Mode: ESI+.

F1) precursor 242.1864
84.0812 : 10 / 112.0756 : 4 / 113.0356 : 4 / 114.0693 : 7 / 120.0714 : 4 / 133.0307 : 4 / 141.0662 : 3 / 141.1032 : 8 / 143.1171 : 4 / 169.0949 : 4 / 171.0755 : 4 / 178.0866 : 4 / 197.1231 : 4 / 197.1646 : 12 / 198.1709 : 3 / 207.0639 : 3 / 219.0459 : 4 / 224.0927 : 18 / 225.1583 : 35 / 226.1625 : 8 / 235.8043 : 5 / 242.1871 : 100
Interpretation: Best ion formula, uncertain: C12H24N3O2+. RT = 1.3 min

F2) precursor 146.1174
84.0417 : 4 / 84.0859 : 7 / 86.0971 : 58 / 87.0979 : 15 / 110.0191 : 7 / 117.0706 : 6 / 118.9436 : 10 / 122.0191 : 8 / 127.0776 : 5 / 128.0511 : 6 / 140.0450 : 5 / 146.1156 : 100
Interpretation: Mass differences fit C2H4O2 to 86.0971. Small ions: 86.0971 C5H12N+. Possible markers: 86.0971 (leucine or isoleucine immonium). RT = 1.3 min

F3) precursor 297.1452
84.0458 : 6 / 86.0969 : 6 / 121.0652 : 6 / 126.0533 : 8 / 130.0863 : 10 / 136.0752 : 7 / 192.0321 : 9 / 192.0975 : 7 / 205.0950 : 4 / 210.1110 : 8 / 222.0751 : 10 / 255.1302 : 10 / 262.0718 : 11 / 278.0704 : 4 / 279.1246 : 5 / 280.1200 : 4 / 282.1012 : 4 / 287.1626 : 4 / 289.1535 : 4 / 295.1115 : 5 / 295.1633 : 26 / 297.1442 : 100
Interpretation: Best ion formula, uncertain: C14H21N2O5+. The call may need more than this one scan. RT = 1.3 min

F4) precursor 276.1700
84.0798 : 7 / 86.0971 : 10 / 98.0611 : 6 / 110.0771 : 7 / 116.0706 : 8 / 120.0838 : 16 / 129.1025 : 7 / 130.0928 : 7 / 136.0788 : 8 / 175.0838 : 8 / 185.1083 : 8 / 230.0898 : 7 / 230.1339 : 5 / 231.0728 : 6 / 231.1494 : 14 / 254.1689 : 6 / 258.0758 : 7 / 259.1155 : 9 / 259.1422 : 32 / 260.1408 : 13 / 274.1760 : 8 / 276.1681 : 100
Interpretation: Mass differences fit CH3NO to 231.1494. Small ions: 129.1025 C6H13N2O+, 116.0706 C5H10NO2+, 86.0971 C5H12N+. Possible markers: 86.0971 (leucine or isoleucine immonium). RT = 1.3 min

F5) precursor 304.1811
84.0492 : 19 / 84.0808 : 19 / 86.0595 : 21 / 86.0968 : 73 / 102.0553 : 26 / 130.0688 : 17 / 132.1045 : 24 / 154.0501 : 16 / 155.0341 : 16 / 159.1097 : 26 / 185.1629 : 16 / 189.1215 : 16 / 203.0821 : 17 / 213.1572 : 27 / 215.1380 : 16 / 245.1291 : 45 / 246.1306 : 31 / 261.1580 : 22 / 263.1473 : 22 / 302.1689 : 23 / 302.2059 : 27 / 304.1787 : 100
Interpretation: Small ions: 102.0553 C4H8NO2+, 86.0968 C5H12N+, 86.0595 C4H8NO+, 84.0808 C5H10N+. Possible markers: 86.0968 (leucine or isoleucine immonium), 84.0808 (lysine or pipecolate immonium). RT = 1.3 min

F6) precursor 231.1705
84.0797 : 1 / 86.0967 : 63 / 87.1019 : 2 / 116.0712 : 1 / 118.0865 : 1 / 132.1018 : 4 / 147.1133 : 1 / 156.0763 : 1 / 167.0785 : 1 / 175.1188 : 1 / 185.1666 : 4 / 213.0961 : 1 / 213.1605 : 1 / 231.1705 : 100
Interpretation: [M+H]+ of C11H22N2O3; a weak lead is H-Ile-Val-OH, CCC(C)C(N)C(=O)NC(C(=O)O)C(C)C or something close to it. RT = 1.3 min.
Annotated peaks: m/z 231.1705 C11H23N2O3+ (precursor); m/z 132.1018 C6H14NO2+ (C5H9NO lost); m/z 86.0967 C5H12N+
Candidates for C11H22N2O3 [M+H]+, with the chance of each: 51% H-Ile-Val-OH, CCC(C)C(N)C(=O)NC(C(=O)O)C(C)C; 6% Leucylvaline, CC(C)CC(N)C(=O)NC(C(=O)O)C(C)C; 43% not listed

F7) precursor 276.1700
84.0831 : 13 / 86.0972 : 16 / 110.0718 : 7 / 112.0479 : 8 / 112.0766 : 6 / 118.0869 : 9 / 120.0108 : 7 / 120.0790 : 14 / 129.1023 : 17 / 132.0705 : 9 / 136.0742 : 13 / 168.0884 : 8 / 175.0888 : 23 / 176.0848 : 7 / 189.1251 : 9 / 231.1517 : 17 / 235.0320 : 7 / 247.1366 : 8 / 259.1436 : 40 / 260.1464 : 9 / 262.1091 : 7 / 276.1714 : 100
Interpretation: Best ion formula, uncertain: C15H22N3O2+. RT = 1.3 min

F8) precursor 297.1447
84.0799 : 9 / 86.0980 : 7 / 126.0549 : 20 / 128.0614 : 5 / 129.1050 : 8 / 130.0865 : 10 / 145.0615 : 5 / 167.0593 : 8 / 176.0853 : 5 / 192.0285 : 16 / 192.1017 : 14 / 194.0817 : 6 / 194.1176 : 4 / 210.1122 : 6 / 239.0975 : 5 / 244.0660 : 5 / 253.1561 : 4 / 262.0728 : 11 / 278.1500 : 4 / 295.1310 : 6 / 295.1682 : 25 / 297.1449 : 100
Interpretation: Best ion formula, uncertain: C14H21N2O5+. The call may need more than this one scan. RT = 1.3 min

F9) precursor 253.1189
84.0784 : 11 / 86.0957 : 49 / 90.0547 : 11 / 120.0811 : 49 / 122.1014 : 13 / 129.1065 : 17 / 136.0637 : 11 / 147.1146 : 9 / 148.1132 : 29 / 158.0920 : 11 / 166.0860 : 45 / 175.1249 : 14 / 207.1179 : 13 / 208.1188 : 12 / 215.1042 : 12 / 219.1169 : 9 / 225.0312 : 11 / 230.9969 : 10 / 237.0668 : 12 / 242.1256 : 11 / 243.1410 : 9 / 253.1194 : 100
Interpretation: Best ion formula, uncertain: C12H17N2O4+. This scan alone may not settle the call. RT = 1.3 min

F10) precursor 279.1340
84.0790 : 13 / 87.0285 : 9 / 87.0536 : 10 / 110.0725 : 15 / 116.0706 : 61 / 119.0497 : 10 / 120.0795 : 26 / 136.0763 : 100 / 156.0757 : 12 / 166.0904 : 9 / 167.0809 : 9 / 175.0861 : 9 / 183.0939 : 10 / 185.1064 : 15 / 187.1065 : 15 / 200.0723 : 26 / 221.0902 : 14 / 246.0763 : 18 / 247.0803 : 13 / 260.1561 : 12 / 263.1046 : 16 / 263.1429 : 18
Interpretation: Small ions: 136.0763 C8H10NO+, 116.0706 C5H10NO2+. Possible markers: 136.0763 (tyrosine immonium). Tentative formulas, best first: C14H19N2O4+ (score 0.15, explains 29%). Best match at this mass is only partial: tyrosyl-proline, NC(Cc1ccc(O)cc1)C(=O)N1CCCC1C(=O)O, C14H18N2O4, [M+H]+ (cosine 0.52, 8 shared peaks). RT = 1.3 min

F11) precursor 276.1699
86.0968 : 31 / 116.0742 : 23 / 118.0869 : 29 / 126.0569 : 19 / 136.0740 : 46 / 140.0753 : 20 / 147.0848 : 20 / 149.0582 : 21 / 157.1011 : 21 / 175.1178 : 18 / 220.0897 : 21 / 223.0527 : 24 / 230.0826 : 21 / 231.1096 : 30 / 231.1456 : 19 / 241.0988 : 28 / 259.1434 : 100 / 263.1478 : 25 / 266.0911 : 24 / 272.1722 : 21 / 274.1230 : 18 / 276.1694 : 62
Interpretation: Best ion formula, uncertain: C15H22N3O2+. RT = 1.3 min

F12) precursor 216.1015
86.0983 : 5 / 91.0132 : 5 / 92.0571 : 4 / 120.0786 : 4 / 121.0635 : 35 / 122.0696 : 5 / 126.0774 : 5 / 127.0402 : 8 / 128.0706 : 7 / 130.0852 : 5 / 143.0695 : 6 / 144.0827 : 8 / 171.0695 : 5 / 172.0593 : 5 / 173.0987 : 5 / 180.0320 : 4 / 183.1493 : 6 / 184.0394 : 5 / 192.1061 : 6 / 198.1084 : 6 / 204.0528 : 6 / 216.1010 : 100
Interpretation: Best ion formula, uncertain: C13H14NO2+. This scan alone may not settle the call. RT = 1.3 min

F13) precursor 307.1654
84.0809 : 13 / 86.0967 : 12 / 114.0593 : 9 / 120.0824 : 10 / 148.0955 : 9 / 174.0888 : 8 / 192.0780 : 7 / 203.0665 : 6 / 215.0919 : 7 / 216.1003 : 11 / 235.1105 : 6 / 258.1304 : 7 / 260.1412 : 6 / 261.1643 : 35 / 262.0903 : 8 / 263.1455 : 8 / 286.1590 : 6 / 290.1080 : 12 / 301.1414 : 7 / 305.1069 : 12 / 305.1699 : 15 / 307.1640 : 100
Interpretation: Best ion formula, uncertain: C16H23N2O4+. The call may need more than this one scan. RT = 1.3 min

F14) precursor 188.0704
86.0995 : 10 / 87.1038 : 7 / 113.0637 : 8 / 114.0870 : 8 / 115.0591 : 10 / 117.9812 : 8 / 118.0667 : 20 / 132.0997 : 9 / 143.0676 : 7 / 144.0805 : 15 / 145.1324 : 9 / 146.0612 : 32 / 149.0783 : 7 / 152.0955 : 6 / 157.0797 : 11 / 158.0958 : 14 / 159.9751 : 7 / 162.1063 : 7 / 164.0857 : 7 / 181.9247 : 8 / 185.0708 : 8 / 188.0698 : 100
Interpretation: The ion is C11H10NO2+. RT = 1.3 min

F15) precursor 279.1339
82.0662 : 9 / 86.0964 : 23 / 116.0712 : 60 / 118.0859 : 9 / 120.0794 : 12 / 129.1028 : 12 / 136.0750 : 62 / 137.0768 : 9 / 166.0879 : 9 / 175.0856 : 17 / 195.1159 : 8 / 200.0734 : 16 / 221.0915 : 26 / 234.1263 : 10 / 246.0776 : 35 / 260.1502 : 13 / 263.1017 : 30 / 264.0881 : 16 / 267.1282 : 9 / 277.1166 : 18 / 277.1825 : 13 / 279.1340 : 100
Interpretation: [M+H]+ of C14H18N2O4; a weak lead is tyrosyl-proline, NC(Cc1ccc(O)cc1)C(=O)N1CCCC1C(=O)O or something close to it. Class: Carboxylic acids and derivatives. RT = 1.3 min.
Annotated peaks: m/z 279.1340 C14H19N2O4+ (precursor); m/z 263.1017 C13H15N2O4+ (CH4 lost); m/z 221.0915 C11H13N2O3+ (C3H6O lost); m/z 136.0750 C8H10NO+; m/z 129.1028 C6H13N2O+; m/z 118.0859 C5H12NO2+; m/z 116.0712 C5H10NO2+; m/z 86.0964 C5H12N+
Candidates for C14H18N2O4 [M+H]+, with the chance of each: 32% tyrosyl-proline, NC(Cc1ccc(O)cc1)C(=O)N1CCCC1C(=O)O; 68% not listed

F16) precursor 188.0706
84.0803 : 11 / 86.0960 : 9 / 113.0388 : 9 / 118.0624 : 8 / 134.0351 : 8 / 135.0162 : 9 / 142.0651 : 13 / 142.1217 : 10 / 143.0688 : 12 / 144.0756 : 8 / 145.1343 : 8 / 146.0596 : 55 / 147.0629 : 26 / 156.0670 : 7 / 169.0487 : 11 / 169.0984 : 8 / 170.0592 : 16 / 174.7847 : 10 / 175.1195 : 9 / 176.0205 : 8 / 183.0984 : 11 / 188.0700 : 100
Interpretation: The ion is C11H10NO2+. RT = 1.3 min

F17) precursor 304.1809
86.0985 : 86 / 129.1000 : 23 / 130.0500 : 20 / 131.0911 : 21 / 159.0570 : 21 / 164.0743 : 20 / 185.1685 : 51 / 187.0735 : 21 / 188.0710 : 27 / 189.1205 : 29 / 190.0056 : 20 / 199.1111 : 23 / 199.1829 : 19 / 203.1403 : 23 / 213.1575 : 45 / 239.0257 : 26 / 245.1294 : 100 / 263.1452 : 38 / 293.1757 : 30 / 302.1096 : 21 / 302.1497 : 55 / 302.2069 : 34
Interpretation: No confident match or formula. RT = 1.4 min

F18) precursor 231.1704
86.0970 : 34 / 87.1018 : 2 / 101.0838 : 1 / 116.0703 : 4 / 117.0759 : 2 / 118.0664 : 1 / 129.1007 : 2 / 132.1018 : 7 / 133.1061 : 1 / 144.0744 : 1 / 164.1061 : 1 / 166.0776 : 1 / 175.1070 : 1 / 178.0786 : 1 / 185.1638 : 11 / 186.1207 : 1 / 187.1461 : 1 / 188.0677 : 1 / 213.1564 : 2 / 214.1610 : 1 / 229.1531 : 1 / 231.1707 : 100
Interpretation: Likely ValylIsoleucine, CCC(C)C(NC(=O)C(N)C(C)C)C(=O)O or a close isomer (C11H22N2O3, [M+H]+). Class: Carboxylic acids and derivatives. This scan alone may not settle the call. RT = 1.4 min.
Annotated peaks: m/z 231.1707 C11H23N2O3+ (precursor); m/z 132.1018 C6H14NO2+ (C5H9NO lost); m/z 116.0703 C5H10NO2+; m/z 86.0970 C5H12N+

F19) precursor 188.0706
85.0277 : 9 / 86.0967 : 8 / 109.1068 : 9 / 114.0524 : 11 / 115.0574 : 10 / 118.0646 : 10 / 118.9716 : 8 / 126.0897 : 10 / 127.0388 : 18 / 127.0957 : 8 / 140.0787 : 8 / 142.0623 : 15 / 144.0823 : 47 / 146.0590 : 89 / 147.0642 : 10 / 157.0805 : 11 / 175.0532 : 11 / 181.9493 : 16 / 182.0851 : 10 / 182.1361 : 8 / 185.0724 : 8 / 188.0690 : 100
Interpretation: Small ions: 118.0646 C8H8N+. RT = 1.4 min

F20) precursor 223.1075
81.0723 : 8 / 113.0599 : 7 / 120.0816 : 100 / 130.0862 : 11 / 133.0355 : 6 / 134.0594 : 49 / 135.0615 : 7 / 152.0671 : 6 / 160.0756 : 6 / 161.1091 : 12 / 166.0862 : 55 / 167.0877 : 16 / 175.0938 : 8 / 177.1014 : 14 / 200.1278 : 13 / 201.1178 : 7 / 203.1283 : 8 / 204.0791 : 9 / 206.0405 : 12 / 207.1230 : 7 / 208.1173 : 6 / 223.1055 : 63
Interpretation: Mass differences fit CH2O2 to 177.1014. Tentative formulas, best first: C11H15N2O3+ (score 0.70, explains 40%). If right, neutral C11H14N2O3, [M+H]+. Under C11H15N2O3+: fragment formulas: 177.1014 C10H13N2O+, 166.0862 C9H12NO2+, 160.0756 C10H10NO+, 134.0594 C8H8NO+, 130.0862 C6H12NO2+, 120.0816 C8H10N+, 113.0599 C6H9O2+. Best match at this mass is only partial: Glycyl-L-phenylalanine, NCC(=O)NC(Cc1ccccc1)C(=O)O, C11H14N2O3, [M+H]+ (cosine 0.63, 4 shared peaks). RT = 1.4 min

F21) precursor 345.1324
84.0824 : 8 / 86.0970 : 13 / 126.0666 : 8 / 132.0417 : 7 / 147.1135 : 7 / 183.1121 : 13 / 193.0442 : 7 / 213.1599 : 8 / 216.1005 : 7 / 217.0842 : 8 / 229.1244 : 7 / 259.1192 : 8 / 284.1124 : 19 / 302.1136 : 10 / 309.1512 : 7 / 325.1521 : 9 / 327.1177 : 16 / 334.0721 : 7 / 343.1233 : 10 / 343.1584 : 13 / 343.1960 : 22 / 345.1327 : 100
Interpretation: Small ions: 86.0970 C5H12N+. Possible markers: 86.0970 (leucine or isoleucine immonium). RT = 1.4 min

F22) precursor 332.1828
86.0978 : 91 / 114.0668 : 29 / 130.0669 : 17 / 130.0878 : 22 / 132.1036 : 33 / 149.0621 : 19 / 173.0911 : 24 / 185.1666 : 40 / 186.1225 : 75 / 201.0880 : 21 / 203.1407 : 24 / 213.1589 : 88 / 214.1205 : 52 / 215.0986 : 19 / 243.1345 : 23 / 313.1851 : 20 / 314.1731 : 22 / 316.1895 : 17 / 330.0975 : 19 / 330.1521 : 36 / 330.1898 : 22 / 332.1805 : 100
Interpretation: The ion is C14H26N3O6+. This scan alone may not settle the call. RT = 1.4 min

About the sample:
Sample origin: Mus musculus
Mass spectrometer: maXis
Study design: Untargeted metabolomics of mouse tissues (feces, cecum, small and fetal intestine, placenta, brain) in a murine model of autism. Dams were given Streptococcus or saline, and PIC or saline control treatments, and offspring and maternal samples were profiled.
Sample: material: cecum; treatment: Streptococcus with saline
Dataset: CalTech murine model autism study
